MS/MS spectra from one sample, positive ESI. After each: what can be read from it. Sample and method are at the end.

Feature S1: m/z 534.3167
60.0816 Th, 4 <C3H10N+>
86.0970 Th, 13 <C5H12N+>
104.1074 Th, 56 <C5H14NO+>
146.9816 Th, 8 <C2H5NaO4P+>
475.2421 Th, 29
534.3161 Th, 100 <C24H50NNaO8P+ (precursor)>
Tentatively the lipid LPC 16:0;O (C24H50NO8P, [M+Na]+). Eluted at 563 s.

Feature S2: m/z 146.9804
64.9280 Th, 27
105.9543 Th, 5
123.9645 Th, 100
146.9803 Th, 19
Probably not a sample metabolite as such: magnesium adduct ion, MgC2H4N2O2Cl+. Eluted at 558 s.

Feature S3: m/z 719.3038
70.9956 Th, 7 <C3H3S+>
86.0970 Th, 10 <C5H12N+>
98.0063 Th, 17 <C4H4NS+>
124.9999 Th, 7
138.0372 Th, 100 <C7H8NS+>
169.0793 Th, 29 <C8H13N2S+>
184.0732 Th, 25
195.0586 Th, 47 <C9H11N2OS+>
266.1319 Th, 11
294.1267 Th, 46
426.1834 Th, 25
719.3033 Th, 38 <C37H47N6O5S2+ (precursor)>
[M+H]+ of C37H46N6O5S2; a weak lead is CC(C)C(NC(=O)N(C)Cc1csc(C2CC2)n1)C(=O)NC(Cc1ccccc1)CC(O)C(Cc1ccccc1)NC(=O)OCc1cncs1 or something close to it. Likely class: Carboxylic acids and derivatives. Eluted at 564 s.
Chance of each structure for C37H46N6O5S2 [M+H]+: CC(C)C(NC(=O)N(C)Cc1csc(C2CC2)n1)C(=O)NC(Cc1ccccc1)CC(O)C(Cc1ccccc1)NC(=O)OCc1cncs1, p=31% | C=C(C)c1nc(CN(C)C(=O)NC(C(=O)NC(Cc2ccccc2)CC(O)C(Cc2ccccc2)NC(=O)OCc2cncs2)C(C)C)cs1, p=9% | CC(C)C(NC(=O)N(C)Cc1csc(C2CC2)n1)C(=O)NC(Cc1ccccc1)C(O)CC(Cc1ccccc1)NC(=O)OCc1cncs1, p=3% | none of these, p=57%

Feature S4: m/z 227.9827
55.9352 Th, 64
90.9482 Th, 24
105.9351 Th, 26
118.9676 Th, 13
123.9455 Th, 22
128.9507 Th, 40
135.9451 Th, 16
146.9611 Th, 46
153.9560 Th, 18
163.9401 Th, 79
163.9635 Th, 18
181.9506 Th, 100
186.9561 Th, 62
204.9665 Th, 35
Likely inorganic or metal-containing ion. Eluted at 555 s.

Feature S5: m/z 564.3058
60.0815 Th, 3 <C3H10N+>
71.0737 Th, 3
86.0970 Th, 20 <C5H12N+>
104.1073 Th, 64 <C5H14NO+>
146.9817 Th, 15 <C2H5NaO4P+>
505.2316 Th, 16
564.3053 Th, 100 <C28H48NNaO7P+ (precursor)>
Tentatively the lipid LPC 20:5 (C28H48NO7P, [M+Na]+). Eluted at 559 s.

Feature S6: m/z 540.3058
60.0816 Th, 3 <C3H10N+>
67.0549 Th, 3 <C5H7+>
71.0736 Th, 3
81.0704 Th, 2 <C6H9+>
86.0970 Th, 16 <C5H12N+>
95.0858 Th, 3 <C7H11+>
104.1074 Th, 53 <C5H14NO+>
146.9816 Th, 14 <C2H5NaO4P+>
335.2585 Th, 4 <C21H35O3+>
481.2325 Th, 14 <C23H39NaO7P+>
540.3055 Th, 100 <C26H48NNaO7P+ (precursor)>
Tentatively the lipid LPC 18:3 (C26H48NO7P, [M+Na]+). Eluted at 555 s.

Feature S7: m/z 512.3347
60.0816 Th, 16 <C3H10N+>
71.0736 Th, 5
86.0970 Th, 40 <C5H12N+>
104.1074 Th, 86 <C5H14NO+>
124.9999 Th, 22 <C2H6O4P+>
184.0732 Th, 64 <C5H15NO4P+>
512.3342 Th, 100 <C24H51NO8P+ (precursor)>
Tentatively the lipid LPC 16:0;O (C24H50NO8P, [M+H]+). Eluted at 561 s.

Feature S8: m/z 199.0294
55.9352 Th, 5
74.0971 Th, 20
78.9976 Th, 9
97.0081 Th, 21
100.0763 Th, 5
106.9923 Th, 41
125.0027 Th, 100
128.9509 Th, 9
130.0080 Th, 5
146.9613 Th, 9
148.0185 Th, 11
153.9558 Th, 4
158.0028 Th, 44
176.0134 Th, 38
No formula scored well. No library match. Eluted at 564 s.

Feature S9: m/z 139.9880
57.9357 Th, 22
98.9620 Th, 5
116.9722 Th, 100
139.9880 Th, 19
Likely inorganic or metal-containing ion. Eluted at 565 s.

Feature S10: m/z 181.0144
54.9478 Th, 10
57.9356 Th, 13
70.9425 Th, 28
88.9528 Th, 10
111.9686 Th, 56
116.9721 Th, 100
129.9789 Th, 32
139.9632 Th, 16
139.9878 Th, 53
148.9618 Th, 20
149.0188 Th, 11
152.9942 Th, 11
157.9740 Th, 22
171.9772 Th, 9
Likely inorganic or metal-containing ion. Eluted at 561 s.

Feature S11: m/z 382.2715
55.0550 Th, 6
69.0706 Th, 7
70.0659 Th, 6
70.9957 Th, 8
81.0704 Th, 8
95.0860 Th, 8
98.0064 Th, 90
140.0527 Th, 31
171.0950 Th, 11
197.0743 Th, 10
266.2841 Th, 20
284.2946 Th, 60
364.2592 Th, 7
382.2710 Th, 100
Composition C18H41NO5P+; not identified further. Eluted at 562 s.

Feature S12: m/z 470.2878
57.0342 Th, 27 <C3H5O+>
57.0706 Th, 13 <C4H9+>
62.0608 Th, 100 <C2H8NO+>
67.0549 Th, 15 <C5H7+>
79.0549 Th, 14 <C6H7+>
81.0705 Th, 14 <C6H9+>
85.0289 Th, 99 <C4H5O2+>
86.0973 Th, 17 <C5H12N+>
98.9847 Th, 31 <H4O4P+>
104.1078 Th, 19 <C5H14NO+>
155.0098 Th, 46
184.0736 Th, 20 <C5H15NO4P+>
329.2680 Th, 30
452.2758 Th, 90
Tentative composition C21H45NO8P+. Likely class: Glycerophospholipids. Eluted at 559 s.

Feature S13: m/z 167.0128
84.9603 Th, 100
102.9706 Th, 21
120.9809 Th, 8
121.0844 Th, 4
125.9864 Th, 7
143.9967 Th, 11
Likely inorganic or metal-containing ion. Eluted at 563 s.

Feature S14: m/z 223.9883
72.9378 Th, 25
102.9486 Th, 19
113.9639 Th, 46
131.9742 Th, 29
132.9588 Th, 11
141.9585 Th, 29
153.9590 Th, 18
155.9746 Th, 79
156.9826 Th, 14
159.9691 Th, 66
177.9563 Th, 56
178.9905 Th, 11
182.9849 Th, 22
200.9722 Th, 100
Likely inorganic or metal-containing ion. Eluted at 563 s.

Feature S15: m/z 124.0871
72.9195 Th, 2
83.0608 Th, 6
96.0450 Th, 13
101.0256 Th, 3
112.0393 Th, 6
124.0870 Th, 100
Tentative composition C6H10N3+. The call may need more than this one scan. Eluted at 563 s.

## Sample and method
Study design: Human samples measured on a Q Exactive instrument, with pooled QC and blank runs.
Method: Q Exactive
Run type: pooled QC
Project: data grenoble-08-06-2020-blabla
